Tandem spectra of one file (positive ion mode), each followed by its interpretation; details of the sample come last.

Spectrum(Spectrum=1, PrecursorMz=341.1318, ChargeState="1+", ms2={163.032: (0.26, "C8H7N2S+"), 164.040: (0.24, "C8H8N2S+•"), 165.049: (0.18, "C8H9N2S+"), 323.121: (1.00, "C19H19N2OS+ (H2O lost)"), 324.124: 0.15, 341.127: (0.11, "C19H21N2O2S+ precursor")})
ID: Best ion formula, uncertain: C19H21N2O2S+. tR 2.1 min.

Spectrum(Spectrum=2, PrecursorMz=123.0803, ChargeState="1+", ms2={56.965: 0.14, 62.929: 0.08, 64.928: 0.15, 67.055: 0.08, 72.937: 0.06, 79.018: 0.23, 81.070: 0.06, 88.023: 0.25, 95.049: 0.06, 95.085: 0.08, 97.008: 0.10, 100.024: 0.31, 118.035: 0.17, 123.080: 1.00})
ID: C8H11O+; most likely C8H10O as [M+H]+. No structure assigned. tR 1.9 min.

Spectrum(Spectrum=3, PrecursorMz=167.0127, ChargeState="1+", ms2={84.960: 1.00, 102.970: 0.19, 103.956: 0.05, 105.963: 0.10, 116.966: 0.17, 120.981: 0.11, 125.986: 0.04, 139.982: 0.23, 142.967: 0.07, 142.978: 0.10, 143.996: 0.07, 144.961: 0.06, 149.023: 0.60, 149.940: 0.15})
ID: Reads as inorganic or metal-containing ion. tR 1.6 min.

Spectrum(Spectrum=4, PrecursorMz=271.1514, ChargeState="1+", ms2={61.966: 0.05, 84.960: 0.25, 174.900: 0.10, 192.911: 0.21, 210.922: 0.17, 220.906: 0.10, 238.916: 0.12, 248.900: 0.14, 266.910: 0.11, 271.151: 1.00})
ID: Reads as inorganic or metal-containing ion. tR 2.0 min.

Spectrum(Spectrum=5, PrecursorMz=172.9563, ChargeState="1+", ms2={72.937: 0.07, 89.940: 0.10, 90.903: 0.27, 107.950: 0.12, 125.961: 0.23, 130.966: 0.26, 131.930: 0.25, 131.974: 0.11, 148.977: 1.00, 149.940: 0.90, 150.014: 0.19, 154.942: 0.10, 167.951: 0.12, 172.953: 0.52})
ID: Reads as inorganic or metal-containing ion. tR 1.1 min.

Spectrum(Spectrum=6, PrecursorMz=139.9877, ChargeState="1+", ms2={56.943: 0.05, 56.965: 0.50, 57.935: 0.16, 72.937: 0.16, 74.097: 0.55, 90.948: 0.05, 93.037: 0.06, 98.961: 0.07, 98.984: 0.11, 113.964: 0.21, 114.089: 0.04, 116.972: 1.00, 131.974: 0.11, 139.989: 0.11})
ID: Reads as inorganic or metal-containing ion. tR 2.1 min.

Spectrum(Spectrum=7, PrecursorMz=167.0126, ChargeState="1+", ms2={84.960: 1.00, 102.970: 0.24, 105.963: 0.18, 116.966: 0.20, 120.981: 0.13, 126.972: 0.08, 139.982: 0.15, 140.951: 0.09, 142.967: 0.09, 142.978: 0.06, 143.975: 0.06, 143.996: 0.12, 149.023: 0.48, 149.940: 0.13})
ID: Reads as inorganic or metal-containing ion. tR 0.1 min.

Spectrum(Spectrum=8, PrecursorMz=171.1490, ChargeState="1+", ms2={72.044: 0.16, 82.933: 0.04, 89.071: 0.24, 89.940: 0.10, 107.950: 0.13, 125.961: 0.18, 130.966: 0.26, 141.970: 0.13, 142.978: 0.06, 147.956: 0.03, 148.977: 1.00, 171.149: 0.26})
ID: Best ion formula, uncertain: C9H19N2O+. Some main peaks are unassigned, so the spectrum may be mixed. tR 1.3 min.

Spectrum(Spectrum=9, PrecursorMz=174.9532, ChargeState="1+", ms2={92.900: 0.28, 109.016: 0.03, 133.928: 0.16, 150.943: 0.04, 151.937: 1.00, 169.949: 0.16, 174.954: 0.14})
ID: Reads as inorganic or metal-containing ion. tR 1.9 min.

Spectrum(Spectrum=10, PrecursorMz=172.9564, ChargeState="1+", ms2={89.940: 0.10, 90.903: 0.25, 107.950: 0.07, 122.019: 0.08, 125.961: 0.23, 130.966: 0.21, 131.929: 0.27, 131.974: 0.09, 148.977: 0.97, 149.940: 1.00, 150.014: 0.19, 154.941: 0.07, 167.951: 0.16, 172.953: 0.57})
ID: Reads as inorganic or metal-containing ion. tR 1.6 min.

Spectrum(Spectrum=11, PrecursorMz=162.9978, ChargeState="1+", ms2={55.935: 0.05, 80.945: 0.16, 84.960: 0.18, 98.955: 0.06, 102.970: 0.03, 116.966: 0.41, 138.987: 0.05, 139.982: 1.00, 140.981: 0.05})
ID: Reads as inorganic or metal-containing ion. tR 1.1 min.

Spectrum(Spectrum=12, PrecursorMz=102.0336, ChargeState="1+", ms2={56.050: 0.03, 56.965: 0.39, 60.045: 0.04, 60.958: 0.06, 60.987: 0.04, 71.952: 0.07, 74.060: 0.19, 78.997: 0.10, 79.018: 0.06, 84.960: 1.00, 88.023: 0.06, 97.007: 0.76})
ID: No confident match or formula. tR 1.0 min.

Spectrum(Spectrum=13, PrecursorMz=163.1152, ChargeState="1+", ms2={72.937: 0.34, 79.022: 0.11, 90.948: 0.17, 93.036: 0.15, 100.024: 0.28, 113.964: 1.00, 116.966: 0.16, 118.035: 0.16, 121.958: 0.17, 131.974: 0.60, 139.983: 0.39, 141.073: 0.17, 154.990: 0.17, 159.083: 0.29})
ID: Best ion formula, uncertain: C8H19OS+. The call may need more than this one scan. Some main peaks are unassigned, so the spectrum may be mixed. tR 2.1 min.

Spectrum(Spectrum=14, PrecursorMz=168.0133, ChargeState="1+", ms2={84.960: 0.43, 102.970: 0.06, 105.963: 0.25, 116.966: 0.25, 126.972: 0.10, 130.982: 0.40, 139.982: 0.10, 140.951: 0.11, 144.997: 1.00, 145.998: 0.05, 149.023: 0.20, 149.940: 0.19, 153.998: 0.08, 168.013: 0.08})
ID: Reads as inorganic or metal-containing ion. tR 0.3 min.

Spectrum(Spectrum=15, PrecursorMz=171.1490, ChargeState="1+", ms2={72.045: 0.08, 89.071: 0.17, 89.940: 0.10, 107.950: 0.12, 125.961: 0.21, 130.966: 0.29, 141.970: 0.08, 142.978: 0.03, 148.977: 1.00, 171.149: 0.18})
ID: Best ion formula, uncertain: C9H19N2O+. Some main peaks are unassigned, so the spectrum may be mixed. tR 0.6 min.

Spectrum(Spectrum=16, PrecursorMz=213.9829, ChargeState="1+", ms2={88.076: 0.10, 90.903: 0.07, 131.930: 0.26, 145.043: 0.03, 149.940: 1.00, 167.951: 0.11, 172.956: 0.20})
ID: Reads as inorganic or metal-containing ion. tR 2.1 min.

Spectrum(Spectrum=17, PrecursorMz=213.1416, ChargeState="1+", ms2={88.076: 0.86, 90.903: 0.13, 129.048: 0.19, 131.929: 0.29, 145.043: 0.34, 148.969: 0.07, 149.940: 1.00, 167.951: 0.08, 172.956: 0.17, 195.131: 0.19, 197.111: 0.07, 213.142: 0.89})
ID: Mass differences fit H2O to 195.131. tR 1.9 min.

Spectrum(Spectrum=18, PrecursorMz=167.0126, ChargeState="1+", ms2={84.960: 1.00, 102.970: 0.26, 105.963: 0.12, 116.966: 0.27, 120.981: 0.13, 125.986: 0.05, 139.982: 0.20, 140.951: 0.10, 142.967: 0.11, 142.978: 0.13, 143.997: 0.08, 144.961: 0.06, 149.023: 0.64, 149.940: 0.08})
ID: Reads as inorganic or metal-containing ion. tR 1.1 min.

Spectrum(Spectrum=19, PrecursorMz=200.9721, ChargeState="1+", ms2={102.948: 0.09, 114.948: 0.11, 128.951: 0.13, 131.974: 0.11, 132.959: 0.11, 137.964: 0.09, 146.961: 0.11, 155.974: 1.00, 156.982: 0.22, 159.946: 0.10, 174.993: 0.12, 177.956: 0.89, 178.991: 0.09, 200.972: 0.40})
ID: Reads as inorganic or metal-containing ion. tR 1.1 min.

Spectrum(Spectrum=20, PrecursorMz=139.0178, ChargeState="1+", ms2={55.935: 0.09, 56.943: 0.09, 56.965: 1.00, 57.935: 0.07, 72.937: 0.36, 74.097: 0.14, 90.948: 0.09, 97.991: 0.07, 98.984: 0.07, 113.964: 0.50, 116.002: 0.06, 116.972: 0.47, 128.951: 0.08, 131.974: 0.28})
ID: Reads as inorganic or metal-containing ion. tR 2.1 min.

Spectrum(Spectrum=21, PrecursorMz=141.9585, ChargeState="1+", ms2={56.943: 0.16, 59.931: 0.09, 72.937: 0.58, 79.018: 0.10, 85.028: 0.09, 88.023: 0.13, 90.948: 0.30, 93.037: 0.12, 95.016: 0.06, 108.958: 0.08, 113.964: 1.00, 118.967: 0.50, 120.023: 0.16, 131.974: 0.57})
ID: Reads as inorganic or metal-containing ion. tR 2.1 min.

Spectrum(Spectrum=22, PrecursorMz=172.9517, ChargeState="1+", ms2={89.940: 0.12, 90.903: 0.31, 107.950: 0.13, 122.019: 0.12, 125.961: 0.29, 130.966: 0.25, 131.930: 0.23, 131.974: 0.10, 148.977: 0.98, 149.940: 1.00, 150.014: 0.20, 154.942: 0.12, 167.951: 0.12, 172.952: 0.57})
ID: Reads as inorganic or metal-containing ion. tR 1.3 min.

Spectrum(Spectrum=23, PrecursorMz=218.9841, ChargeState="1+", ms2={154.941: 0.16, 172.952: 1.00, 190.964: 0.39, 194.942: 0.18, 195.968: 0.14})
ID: Reads as inorganic or metal-containing ion. tR 1.9 min.

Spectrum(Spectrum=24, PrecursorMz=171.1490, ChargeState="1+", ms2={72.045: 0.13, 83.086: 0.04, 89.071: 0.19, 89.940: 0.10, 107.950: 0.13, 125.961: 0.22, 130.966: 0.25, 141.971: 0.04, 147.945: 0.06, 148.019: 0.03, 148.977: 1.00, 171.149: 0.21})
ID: Best ion formula, uncertain: C9H19N2O+. Some main peaks are unassigned, so the spectrum may be mixed. tR 1.9 min.

Spectrum(Spectrum=25, PrecursorMz=279.1589, ChargeState="1+", ms2={57.070: (0.05, "C4H9+"), 71.086: (0.11, "C5H11+"), 76.968: 0.05, 84.960: 0.06, 149.023: (1.00, "C8H5O3+"), 150.028: 0.05, 167.034: (0.10, "C8H7O4+")})
ID: [M+H]+ of C16H22O4; a weak lead is MEHP, CCCCC(CC)COC(=O)c1ccccc1C(=O)O or something close to it. tR 1.7 min.
Ranked candidates for C16H22O4 [M+H]+: MEHP, CCCCC(CC)COC(=O)c1ccccc1C(=O)O (0.33) | Octyl hydrogen phthalate, CCCCCCCCOC(=O)c1ccccc1C(=O)O (0.04) | none of these (0.63)

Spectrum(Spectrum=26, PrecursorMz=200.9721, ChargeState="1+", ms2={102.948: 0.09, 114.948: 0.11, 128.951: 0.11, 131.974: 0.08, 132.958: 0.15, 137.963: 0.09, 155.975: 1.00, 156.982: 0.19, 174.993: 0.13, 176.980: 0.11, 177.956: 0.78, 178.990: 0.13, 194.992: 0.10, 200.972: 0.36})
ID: Reads as inorganic or metal-containing ion. tR 1.6 min.

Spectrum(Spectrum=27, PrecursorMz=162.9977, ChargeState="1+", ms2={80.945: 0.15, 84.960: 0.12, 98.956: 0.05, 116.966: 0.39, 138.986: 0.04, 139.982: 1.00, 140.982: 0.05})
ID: Reads as inorganic or metal-containing ion. tR 1.6 min.

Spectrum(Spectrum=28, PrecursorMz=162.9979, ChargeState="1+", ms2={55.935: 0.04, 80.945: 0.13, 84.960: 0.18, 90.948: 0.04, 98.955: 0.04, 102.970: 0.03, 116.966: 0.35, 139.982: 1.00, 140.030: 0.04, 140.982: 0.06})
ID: Reads as inorganic or metal-containing ion. tR 0.1 min.

Spectrum(Spectrum=29, PrecursorMz=209.1169, ChargeState="1+", ms2={84.960: 0.39, 102.970: 0.07, 107.049: (0.12, "C7H7O+"), 111.080: (0.06, "C7H11O+ (C5H6O2 lost)"), 117.959: 0.09, 123.080: (0.08, "C8H11O+ (C4H6O2 lost)"), 125.986: 0.07, 135.080: (1.00, "C9H11O+ (C3H6O2 lost)"), 135.117: (0.06, "C10H15+ (C2H2O3 lost)"), 135.970: 0.10, 143.997: 0.19, 149.060: (0.08, "C9H9O2+ (C3H8O lost)"), 151.074: (0.05, "C9H11O2+ (C3H6O lost)"), 209.116: (0.27, "C12H17O3+ precursor")})
ID: Best ion formula, uncertain: C12H17O3+. The call may need more than this one scan. tR 2.1 min.

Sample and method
Instrument: Q Exactive
Sample: method: positive mode, C18 column, Q Exactive; run type: blank
Study: HIV-Associated Neurocognitive Disorder Column Test
Tags: HIV, plasma, CSF, C18, C18 polar
